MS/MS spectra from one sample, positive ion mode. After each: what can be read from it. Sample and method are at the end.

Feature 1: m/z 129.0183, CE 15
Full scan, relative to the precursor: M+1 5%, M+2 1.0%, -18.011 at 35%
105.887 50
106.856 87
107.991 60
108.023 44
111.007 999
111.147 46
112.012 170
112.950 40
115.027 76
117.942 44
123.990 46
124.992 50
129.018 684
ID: Ion formula probably C5H5O4+. Confidence 0.86. It comes off at 45 s.
Assigned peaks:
111.007: C5H3O3+ (loss of H2O)
129.018: C5H5O4+ precursor

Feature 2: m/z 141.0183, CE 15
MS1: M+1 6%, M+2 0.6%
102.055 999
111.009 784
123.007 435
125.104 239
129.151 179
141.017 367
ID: Ion formula probably C6H5O4+. It comes off at 46 s.

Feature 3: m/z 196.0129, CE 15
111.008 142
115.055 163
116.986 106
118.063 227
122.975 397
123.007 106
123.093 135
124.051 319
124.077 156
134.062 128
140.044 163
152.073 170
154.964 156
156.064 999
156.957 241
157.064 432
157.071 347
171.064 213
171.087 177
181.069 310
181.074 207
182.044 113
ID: Reads as multiply charged ion. Another ion of the same compound would help confirm this. Confidence 0.90. It comes off at 52 s.

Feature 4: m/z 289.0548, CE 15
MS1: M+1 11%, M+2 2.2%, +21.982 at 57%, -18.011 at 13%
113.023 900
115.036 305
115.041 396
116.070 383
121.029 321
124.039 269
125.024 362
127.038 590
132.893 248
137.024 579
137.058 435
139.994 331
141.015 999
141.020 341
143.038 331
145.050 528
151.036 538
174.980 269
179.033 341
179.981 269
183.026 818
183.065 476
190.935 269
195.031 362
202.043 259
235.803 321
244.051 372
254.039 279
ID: Losses from the precursor: C6H8O6 to 113.023. No confident formula. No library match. It comes off at 66 s.

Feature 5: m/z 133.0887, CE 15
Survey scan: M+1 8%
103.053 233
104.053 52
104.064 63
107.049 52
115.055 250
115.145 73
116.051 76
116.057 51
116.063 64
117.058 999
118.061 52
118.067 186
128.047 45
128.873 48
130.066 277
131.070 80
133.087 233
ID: No confident formula. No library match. It comes off at 122 s.

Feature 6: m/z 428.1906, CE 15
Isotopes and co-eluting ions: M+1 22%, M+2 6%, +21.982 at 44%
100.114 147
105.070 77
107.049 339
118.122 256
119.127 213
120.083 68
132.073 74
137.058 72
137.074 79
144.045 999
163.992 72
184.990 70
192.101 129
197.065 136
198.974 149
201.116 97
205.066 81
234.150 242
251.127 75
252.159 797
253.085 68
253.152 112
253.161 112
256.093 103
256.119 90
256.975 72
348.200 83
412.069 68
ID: Losses from the precursor: C6H8O6 to 252.159. Fragments with one fitting formula: 118.122 C6H16NO+. Tentative formulas, best first: C20H30NO9+ (87% of fragment height). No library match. It comes off at 151 s.

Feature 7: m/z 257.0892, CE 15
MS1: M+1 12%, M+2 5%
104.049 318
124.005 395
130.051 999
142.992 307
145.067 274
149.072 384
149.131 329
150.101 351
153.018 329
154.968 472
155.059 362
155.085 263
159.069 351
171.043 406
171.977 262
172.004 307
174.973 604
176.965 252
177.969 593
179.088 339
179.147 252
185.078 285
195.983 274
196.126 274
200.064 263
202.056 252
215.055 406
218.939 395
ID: Fragments with one fitting formula: 104.049 C7H6N+. No confident formula. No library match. It comes off at 173 s.

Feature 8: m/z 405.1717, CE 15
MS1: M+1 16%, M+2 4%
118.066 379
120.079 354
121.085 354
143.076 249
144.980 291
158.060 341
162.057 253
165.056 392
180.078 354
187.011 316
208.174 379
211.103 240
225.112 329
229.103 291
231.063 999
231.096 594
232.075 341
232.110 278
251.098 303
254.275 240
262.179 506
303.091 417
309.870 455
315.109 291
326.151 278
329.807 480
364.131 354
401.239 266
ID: Fragments with one fitting formula: 121.085 C5H13O3+, 118.066 C8H8N+. No confident formula. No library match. It comes off at 210 s.

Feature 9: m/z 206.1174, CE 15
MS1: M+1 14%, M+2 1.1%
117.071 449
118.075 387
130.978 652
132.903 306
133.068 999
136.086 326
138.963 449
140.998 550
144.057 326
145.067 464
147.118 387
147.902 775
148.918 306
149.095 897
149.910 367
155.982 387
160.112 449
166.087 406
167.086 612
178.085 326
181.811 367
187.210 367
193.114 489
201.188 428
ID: Ion formula probably C12H16NO2+. Much of the strong signal is not assigned to this ion. It comes off at 251 s.

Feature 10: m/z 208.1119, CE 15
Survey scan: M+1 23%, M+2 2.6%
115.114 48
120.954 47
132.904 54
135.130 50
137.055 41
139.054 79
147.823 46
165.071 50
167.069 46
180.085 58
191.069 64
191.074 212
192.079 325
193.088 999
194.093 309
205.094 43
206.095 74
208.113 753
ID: Ion formula probably C15H14N+. Confidence 0.86. It comes off at 303 s.
Assigned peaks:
139.054: C11H7+ (loss of C4H7N)
165.071: C13H9+ (loss of C2H5N)
192.079: C14H10N+ (loss of CH4)
208.113: C15H14N+ precursor

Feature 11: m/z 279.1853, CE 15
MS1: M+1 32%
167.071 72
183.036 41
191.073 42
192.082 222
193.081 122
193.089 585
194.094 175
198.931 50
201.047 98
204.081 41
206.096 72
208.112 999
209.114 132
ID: Tentatively triprolidine, Cc1ccc(C(=CCN2CCCC2)c2ccccn2)cc1 (C19H22N2, [M+H]+). Class: Benzene and substituted derivatives. Confidence 0.61. It comes off at 305 s.
Possible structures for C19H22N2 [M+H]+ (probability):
triprolidine, Cc1ccc(C(=CCN2CCCC2)c2ccccn2)cc1, p=0.61
not listed, p=0.39
Assigned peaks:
192.082: C14H10N+ (loss of C5H13N)
206.096: C15H12N+ (loss of C4H11N)
208.112: C15H14N+ (loss of C4H9N)

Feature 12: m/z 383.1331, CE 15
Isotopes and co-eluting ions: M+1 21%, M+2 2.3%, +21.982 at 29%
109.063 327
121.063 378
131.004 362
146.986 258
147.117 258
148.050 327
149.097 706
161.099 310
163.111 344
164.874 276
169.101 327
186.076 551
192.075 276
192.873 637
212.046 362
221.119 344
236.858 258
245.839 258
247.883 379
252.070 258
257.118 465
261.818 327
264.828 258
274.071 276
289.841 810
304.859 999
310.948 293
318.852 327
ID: Ion formula C18H23O9+; adduct and structure open. A better scan would help confirm this. Much of the strong signal is not assigned to this ion. It comes off at 314 s.

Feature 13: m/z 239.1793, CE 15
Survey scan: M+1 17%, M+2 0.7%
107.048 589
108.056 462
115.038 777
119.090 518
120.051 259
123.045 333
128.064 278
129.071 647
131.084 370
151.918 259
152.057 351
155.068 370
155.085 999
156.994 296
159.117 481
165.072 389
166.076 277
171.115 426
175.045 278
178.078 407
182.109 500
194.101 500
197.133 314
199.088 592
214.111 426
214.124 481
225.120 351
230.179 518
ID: Ion formula probably C18H23+. Possibly formed in the source. Much of the strong signal is not assigned to this ion. It comes off at 357 s.

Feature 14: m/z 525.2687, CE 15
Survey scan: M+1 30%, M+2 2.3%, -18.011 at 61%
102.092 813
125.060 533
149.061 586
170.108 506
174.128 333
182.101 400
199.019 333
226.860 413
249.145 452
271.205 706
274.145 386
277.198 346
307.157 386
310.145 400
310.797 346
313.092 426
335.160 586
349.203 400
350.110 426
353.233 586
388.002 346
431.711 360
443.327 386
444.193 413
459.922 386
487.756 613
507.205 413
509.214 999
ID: Ion formula probably C27H41O10+. A better scan would help confirm this. Much of the strong signal is not assigned to this ion. It comes off at 378 s.

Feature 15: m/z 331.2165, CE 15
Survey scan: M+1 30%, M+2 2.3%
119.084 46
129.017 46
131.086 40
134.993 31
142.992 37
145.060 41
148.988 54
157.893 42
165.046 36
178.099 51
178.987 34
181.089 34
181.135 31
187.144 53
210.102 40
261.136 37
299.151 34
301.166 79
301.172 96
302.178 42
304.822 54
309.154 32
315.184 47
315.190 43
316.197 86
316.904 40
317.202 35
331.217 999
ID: Ion formula probably C23H27N2+. It comes off at 400 s.

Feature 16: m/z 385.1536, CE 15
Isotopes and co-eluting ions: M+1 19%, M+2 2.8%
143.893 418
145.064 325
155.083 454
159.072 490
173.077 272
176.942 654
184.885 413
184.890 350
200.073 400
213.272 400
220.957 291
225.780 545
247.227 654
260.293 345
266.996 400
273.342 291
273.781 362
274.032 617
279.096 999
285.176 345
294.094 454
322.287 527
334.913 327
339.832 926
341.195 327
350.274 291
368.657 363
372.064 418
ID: Ion formula probably C20H27NaO4P+. Much of the strong signal is not assigned to this ion. It comes off at 557 s.

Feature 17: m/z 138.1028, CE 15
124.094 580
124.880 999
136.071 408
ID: Ion formula probably C7H12N3+. Much of the strong signal is not assigned to this ion. The spectrum may be mixed. It comes off at 622 s.

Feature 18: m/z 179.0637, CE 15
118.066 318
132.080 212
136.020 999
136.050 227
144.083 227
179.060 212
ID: Ion formula probably C9H11N2S+. Confidence 0.52. The spectrum may be mixed. It comes off at 622 s.
Assigned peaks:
118.066: C8H8N+ (loss of CH3NS)
132.080: C9H10N+ (loss of HNS)
136.020: C7H6NS+ (loss of C2H5N)

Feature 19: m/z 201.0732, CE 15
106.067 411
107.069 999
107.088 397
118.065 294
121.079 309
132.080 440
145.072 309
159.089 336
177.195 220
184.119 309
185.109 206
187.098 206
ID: Fragments with one fitting formula: 107.069 C4H11O3+. No confident formula. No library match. The spectrum may be mixed. It comes off at 713 s.

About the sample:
Instrument: Waters SYNAPT G2-S
